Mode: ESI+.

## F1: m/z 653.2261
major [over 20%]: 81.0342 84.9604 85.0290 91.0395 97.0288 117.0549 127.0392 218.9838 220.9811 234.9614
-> Low-mass fragments fit 127.0392 C6H7O3+, 117.0549 C5H9O3+, 97.0288 C5H5O2+, 91.0395 C3H7O3+, 85.0290 C4H5O2+. Elutes at 33 s.

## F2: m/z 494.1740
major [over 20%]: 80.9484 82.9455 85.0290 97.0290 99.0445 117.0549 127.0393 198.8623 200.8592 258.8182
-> Low-mass fragments fit 127.0393 C6H7O3+, 117.0549 C5H9O3+, 99.0445 C5H7O2+, 97.0290 C5H5O2+, 85.0290 C4H5O2+. Elutes at 35 s.

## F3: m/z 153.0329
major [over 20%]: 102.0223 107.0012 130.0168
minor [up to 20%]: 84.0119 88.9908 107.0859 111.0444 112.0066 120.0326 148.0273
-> Unknown. Elutes at 36 s.

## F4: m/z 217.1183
major [over 20%]: 84.0814 [C5H10N+] 86.0970 [C5H12N+] 116.0709 [C5H10NO2+] 129.1024 [C6H13N2O+ (C3H4O3 lost)] 163.9862 181.9968 187.1078 [C8H15N2O3+ (CH2O lost)] 193.9968 212.0074 217.1174 [C9H17N2O4+ precursor]
-> Best ion formula, uncertain: C9H17N2O4+. Likely class: Carboxylic acids and derivatives. Elutes at 39 s.
Structure candidates for C9H16N2O4 [M+H]+, most likely first: 2,5-Bis(acetylamino)pentanoic acid, CC(=O)NCCCC(NC(C)=O)C(=O)O 34% | not listed 66%

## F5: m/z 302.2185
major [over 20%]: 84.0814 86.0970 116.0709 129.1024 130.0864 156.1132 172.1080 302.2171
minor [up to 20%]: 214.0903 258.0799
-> Tentative formulas, best first: C13H28N5O3+ 0.89. The first would be C13H27N5O3 as [M+H]+. Assuming C13H28N5O3+: fragment formulas: 172.1080 C7H14N3O2+, 156.1132 C7H14N3O+, 130.0864 C6H12NO2+, 129.1024 C6H13N2O+, 116.0709 C5H10NO2+, 86.0970 C5H12N+, 84.0814 C5H10N+. Elutes at 43 s.

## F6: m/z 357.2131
major [over 20%]: 84.0450 [C4H6NO+] 84.0813 [C5H10N+] 86.0970 [C5H12N+] 116.0709 [C5H10NO2+] 129.1024 [C6H13N2O+] 130.0863 [C6H12NO2+] 164.9205 169.0971 [C8H13N2O2+] 171.1491 [C9H19N2O+] 258.1816 [C12H24N3O3+ (C4H5NO2 lost)]
-> Ion C16H29N4O5+, likely [M+H]+ of C16H28N4O5; structure open. Elutes at 44 s.

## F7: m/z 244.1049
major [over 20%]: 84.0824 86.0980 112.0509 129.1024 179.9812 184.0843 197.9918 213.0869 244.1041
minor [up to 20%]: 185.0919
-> Losses from the precursor: C2H4O2 to 184.0843. Low-mass fragments fit 129.1024 C6H13N2O+, 112.0509 C4H6N3O+. Elutes at 45 s.

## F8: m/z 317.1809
major [over 20%]: 245.1129 [C10H17N2O5+ (C3H8N2 lost)]
minor [up to 20%]: 86.0969 147.0763 186.0997 209.0919 230.0895 285.1442
-> Ion C13H25N4O5+, likely [M+H]+ of C13H24N4O5; structure open. A better scan would help confirm this. Elutes at 63 s.
Structure candidates for C13H24N4O5 [M+H]+, most likely first: Gly-Leu-Gln, CC(C)CC(NC(=O)CN)C(=O)NC(CCC(N)=O)C(=O)O 12% | Gly-Ile-Gln, CCC(C)C(NC(=O)CN)C(=O)NC(CCC(N)=O)C(=O)O 9% | not listed 79%

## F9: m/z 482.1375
major [over 20%]: 83.0610 [C4H7N2+] 84.0450 [C4H6NO+] 122.0095 130.0500 [C5H8NO3+] 177.0328 240.0977 [C10H14N3O4+] 241.0819 [C10H13N2O5+] 314.0804 [C12H16N3O5S+] 362.0837 [C13H20N3O5S2+] 464.1269 [C16H26N5O7S2+ (H2O lost)]
-> Ion C16H28N5O8S2+, likely [M+H]+ of C16H27N5O8S2; structure open. Likely class: Polypeptides. Elutes at 118 s.

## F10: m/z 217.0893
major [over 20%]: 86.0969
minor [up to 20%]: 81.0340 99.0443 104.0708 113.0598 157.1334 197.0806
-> Low-mass fragments fit 113.0598 C6H9O2+, 81.0340 C5H5O+. Elutes at 148 s.

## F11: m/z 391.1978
major [over 20%]: 120.0810 [C8H10N+] 165.1022 [C9H13N2O+] 276.1342 [C14H18N3O3+]
minor [up to 20%]: 84.0450 [C4H6NO+] 84.0814 [C5H10N+] 86.0970 [C5H12N+] 116.0709 [C5H10NO2+] 129.1024 [C6H13N2O+] 242.0811 [C14H12NO3+] 259.1076 [C14H15N2O3+]
-> [M+H]+ of C19H26N4O5; a weak lead is Phe-Gln-Pro, NC(=O)CCC(NC(=O)C(N)Cc1ccccc1)C(=O)N1CCCC1C(=O)O or something close to it. Likely class: Carboxylic acids and derivatives. Elutes at 173 s.
Structure candidates for C19H26N4O5 [M+H]+, most likely first: Phe-Gln-Pro, NC(=O)CCC(NC(=O)C(N)Cc1ccccc1)C(=O)N1CCCC1C(=O)O 66% | not listed 34%

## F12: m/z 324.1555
major [over 20%]: 86.0970 [C5H12N+] 120.0810 [C8H10N+] 207.1128 [C11H15N2O2+]
minor [up to 20%]: 84.0450 [C4H6NO+] 84.0813 [C5H10N+] 87.0558 [C3H7N2O+] 129.1024 [C6H13N2O+] 144.0808 [C10H10N+] 162.0912 [C10H12NO+] 235.1075 [C12H15N2O3+ (C3H7NO2 lost)]
-> [M+H]+ of C15H21N3O5; a weak lead is Ser-Phe-Ala, CC(NC(=O)C(Cc1ccccc1)NC(=O)C(N)CO)C(=O)O or something close to it. Likely class: Polypeptides. Elutes at 180 s.
Structure candidates for C15H21N3O5 [M+H]+, most likely first: Ser-Phe-Ala, CC(NC(=O)C(Cc1ccccc1)NC(=O)C(N)CO)C(=O)O 38% | not listed 62%

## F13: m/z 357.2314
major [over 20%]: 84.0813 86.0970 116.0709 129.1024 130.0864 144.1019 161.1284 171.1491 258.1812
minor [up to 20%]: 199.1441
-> Low-mass fragments fit 171.1491 C9H19N2O+, 161.1284 C7H17N2O2+, 144.1019 C7H14NO2+, 130.0864 C6H12NO2+, 129.1024 C6H13N2O+, 116.0709 C5H10NO2+, 86.0970 C5H12N+, 84.0813 C5H10N+. Often a marker: 86.0970 (leucine or isoleucine immonium), 84.0813 (lysine or pipecolate immonium); isomers are possible. Elutes at 181 s.

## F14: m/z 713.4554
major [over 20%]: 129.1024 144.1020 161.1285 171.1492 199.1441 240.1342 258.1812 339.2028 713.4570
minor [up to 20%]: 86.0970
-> Low-mass fragments fit 171.1492 C9H19N2O+, 161.1285 C7H17N2O2+, 144.1020 C7H14NO2+, 129.1024 C6H13N2O+, 86.0970 C5H12N+. Often a marker: 86.0970 (leucine or isoleucine immonium); isomers are possible. Elutes at 190 s.

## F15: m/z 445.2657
major [over 20%]: 86.0970 [C5H12N+] 185.1648 [C10H21N2O+] 213.1597 [C11H21N2O2+]
minor [up to 20%]: 116.0708 [C5H10NO2+] 171.1491 [C9H19N2O+] 176.0917 [C7H14NO4+] 215.1386 [C10H19N2O3+] 229.1183 [C10H17N2O4+] 233.1494 [C10H21N2O4+] 247.1287 [C10H19N2O5+]
-> Ion C20H37N4O7+, likely [M+H]+ of C20H36N4O7; structure open. Elutes at 209 s.

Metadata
Source given for the study: environmental samples
Mass spectrometer: Q Exactive
Run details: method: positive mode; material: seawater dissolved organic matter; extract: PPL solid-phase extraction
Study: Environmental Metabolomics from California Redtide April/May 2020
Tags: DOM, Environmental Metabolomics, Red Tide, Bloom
